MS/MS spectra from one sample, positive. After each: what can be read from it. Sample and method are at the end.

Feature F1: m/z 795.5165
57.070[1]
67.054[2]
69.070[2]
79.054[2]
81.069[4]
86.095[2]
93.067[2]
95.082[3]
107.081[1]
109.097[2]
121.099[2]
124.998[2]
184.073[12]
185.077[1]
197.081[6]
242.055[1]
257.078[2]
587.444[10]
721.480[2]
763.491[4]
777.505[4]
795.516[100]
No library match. No formula scored well. By mass alone: 107.081 C3H11N2O2+, 81.069 C6H9+, 79.054 C6H7+, 69.070 C5H9+, 67.054 C5H7+. RT 22.0 min.

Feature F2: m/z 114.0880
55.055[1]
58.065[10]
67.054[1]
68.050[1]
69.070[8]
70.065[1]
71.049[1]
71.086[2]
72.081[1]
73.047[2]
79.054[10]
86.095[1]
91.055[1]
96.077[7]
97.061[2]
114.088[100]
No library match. No formula scored well. Losses from the precursor: NH3 to 97.061, H2O to 96.077. RT 22.0 min.

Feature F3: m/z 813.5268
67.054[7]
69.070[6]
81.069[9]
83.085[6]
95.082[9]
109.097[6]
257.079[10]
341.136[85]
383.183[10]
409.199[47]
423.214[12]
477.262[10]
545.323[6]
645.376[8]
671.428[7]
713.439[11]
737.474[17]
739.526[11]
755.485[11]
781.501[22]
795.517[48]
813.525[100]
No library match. No formula scored well. By mass alone: 83.085 C6H11+, 81.069 C6H9+, 69.070 C5H9+. RT 22.2 min.

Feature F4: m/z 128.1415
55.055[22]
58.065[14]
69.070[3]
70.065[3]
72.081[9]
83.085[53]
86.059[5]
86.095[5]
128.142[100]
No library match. No formula scored well. Losses from the precursor: C3H6 to 86.095. By mass alone: 83.085 C6H11+. RT 22.2 min.

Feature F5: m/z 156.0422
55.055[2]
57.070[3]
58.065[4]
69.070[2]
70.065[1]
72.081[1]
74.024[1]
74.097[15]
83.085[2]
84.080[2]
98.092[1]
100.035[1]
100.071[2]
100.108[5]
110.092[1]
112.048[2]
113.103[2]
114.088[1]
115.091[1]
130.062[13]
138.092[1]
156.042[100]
Best ion formula, uncertain: C5H11KNO2+. The call may need more than this one scan. RT 22.3 min.

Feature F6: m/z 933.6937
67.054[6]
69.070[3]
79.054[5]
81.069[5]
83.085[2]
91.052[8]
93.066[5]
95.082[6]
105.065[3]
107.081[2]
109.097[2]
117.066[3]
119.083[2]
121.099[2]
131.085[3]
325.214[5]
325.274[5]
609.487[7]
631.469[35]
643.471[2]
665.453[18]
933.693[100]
Best ion formula, uncertain: C60H94NaO6+. RT 22.3 min.
Assigned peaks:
m/z 933.693 precursor
m/z 643.471 C43H63O4+
m/z 631.469 C42H63O4+
m/z 131.085 C10H11+
m/z 83.085 C6H11+
m/z 81.069 C6H9+
m/z 79.054 C6H7+
m/z 69.070 C5H9+
m/z 67.054 C5H7+

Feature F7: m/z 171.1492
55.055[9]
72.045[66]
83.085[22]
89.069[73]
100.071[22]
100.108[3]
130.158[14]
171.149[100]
Tentatively 3-Cyclohexyl-1,1-dimethylurea, CN(C)C(=O)NC1CCCCC1 (C9H18N2O, [M+H]+). RT 22.4 min.

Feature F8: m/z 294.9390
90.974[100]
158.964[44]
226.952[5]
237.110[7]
Reads as inorganic or metal-containing ion. Confidence 0.80. RT 22.4 min.

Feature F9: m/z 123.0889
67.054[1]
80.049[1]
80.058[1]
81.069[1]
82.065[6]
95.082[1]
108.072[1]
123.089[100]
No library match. No formula scored well. RT 22.7 min.

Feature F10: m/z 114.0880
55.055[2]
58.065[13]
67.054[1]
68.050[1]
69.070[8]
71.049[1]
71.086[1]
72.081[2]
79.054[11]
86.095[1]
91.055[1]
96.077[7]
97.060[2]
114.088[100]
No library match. No formula scored well. Losses from the precursor: NH3 to 97.060, H2O to 96.077. RT 22.7 min.

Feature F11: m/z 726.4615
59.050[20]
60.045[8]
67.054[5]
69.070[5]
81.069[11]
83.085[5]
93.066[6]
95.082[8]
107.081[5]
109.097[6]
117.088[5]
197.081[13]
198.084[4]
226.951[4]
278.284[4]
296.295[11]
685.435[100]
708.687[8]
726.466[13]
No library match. No formula scored well. By mass alone: 107.081 C3H11N2O2+, 83.085 C6H11+, 81.069 C6H9+. RT 22.7 min.

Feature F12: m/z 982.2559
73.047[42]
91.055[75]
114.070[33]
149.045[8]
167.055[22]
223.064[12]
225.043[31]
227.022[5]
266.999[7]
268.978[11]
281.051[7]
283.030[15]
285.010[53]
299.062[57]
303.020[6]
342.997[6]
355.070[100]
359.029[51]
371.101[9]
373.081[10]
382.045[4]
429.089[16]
Reads as siloxane background ion. Confidence 0.95. RT 22.7 min.

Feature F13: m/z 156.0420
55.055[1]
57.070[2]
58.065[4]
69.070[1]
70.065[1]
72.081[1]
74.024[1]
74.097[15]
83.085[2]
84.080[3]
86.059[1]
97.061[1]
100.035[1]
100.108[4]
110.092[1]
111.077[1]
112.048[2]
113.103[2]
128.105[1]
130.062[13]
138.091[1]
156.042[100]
Best ion formula, uncertain: C5H11KNO2+. The call may need more than this one scan. RT 22.7 min.

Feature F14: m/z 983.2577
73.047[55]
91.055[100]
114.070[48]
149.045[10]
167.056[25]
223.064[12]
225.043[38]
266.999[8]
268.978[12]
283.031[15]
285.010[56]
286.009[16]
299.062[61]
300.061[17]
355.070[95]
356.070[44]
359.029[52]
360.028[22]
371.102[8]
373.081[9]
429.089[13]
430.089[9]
Reads as siloxane background ion. Confidence 0.95. RT 22.8 min.

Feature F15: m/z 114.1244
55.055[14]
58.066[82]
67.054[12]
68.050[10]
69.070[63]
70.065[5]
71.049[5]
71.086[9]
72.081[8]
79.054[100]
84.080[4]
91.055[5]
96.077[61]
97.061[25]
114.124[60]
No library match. No formula scored well. RT 22.8 min.

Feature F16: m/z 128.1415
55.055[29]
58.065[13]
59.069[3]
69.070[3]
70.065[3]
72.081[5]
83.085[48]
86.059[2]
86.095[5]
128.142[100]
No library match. No formula scored well. Losses from the precursor: C3H6 to 86.095. By mass alone: 83.085 C6H11+. RT 22.9 min.

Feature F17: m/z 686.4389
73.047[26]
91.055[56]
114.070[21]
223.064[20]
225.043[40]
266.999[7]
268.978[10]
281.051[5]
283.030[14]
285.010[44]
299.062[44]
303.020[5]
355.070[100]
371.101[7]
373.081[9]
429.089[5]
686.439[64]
Reads as siloxane background ion. Confidence 0.95. RT 22.9 min.

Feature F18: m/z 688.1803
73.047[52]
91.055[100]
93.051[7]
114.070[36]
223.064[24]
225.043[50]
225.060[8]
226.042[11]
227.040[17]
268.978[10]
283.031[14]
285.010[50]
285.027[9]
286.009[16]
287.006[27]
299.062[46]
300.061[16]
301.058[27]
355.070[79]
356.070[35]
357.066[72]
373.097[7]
Reads as siloxane background ion. Confidence 0.95. RT 22.9 min.

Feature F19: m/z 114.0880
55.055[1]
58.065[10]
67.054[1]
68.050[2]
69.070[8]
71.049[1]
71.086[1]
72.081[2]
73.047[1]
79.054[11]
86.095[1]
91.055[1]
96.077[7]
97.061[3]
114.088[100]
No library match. No formula scored well. Losses from the precursor: NH3 to 97.061, H2O to 96.077. RT 23.2 min.

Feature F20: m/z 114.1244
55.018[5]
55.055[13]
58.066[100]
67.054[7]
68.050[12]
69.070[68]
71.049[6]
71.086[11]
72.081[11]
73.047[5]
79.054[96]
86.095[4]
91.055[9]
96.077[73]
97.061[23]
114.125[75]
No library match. No formula scored well. RT 23.3 min.

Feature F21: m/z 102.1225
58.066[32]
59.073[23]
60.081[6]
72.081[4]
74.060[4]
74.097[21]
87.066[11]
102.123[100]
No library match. No formula scored well. RT 23.4 min.

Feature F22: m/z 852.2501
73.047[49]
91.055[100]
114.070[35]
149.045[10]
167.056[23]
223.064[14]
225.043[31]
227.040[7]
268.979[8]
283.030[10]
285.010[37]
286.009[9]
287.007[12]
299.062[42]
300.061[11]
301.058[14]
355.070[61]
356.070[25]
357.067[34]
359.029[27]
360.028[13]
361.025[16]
Reads as siloxane background ion. Confidence 0.95. RT 23.4 min.

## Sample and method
Sample origin: Caenorhabditis elegans
Mass spectrometer: Q Exactive HF
Material: spent medium (exo-metabolome)
Method: positive ion mode
Genotype: cest-33 mutant
Study: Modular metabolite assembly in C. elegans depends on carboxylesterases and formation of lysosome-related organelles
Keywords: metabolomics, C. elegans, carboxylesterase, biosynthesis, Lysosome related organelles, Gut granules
